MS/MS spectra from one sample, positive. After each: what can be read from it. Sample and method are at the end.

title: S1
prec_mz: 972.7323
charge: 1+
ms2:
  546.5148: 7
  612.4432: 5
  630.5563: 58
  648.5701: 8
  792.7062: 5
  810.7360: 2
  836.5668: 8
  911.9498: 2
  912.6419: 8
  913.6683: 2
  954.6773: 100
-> Tentative composition C54H102NO13+. A better scan would help confirm this. Some main peaks are unassigned, so the spectrum may be mixed. Retention time: 23.0 min.

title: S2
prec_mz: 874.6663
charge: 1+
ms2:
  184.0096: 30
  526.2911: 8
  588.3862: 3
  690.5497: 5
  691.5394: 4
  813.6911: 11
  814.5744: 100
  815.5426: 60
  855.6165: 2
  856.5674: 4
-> Tentative composition C52H93NO7P+. A better scan would help confirm this. Some main peaks are unassigned, so the spectrum may be mixed. Retention time: 22.8 min.

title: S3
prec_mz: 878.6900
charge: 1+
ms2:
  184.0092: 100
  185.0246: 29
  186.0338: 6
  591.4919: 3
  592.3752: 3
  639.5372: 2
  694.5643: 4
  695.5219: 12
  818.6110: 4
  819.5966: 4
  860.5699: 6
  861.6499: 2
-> Tentative composition C52H95NO7P+. What was isolated is the M+2 isotope of that ion. Retention time: 23.0 min.

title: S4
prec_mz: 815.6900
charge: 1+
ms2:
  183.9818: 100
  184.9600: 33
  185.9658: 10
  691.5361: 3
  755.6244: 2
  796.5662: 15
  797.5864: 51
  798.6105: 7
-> Tentative composition C47H94N2O6P+. What was isolated is the M+2 isotope of that ion. Retention time: 23.0 min.

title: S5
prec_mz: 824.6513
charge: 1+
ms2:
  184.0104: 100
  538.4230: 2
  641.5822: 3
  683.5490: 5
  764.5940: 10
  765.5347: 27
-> Tentative composition C48H91NO7P+. A better scan would help confirm this. Some main peaks are unassigned, so the spectrum may be mixed. Retention time: 23.0 min.

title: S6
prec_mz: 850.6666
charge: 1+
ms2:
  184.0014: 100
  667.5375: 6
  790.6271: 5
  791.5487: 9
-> Tentatively the lipid PC O-42:5 (C50H92NO7P, [M+H]+). A better scan would help confirm this. Confidence 0.62. Retention time: 23.0 min.
Fragment ions: 184.0014: C3H7NO6P+

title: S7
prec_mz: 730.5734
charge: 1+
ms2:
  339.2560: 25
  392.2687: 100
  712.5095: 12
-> The ion is C41H81NO7P+. Likely class: Glycerophospholipids. A better scan would help confirm this. Confidence 0.93. Retention time: 22.9 min.
Fragment ions: 339.2560: C23H33NO+•

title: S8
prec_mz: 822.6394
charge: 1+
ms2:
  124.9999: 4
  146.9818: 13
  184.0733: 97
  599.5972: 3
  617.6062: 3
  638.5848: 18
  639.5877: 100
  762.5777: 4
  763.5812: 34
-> Tentatively the lipid PC O-40:5 (C48H88NO7P, [M+H]+). Confidence 0.56. Retention time: 22.8 min.
Fragment ions: 762.5777: C45H81NO6P+ (loss of C3H8O); 639.5877: C47H75+; 638.5848: C43H76NO2+; 184.0733: C5H15NO4P+

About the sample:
Species: Homo sapiens
MS platform: LTQ Velos ETD
This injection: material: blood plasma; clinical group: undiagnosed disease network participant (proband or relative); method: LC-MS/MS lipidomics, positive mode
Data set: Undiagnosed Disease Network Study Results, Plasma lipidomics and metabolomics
